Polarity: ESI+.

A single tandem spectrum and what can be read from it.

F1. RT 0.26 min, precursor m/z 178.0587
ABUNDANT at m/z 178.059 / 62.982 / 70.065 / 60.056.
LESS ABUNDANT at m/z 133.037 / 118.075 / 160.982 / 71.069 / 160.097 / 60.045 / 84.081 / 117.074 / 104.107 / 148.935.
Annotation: The ion is C6H9N3NaO2+.
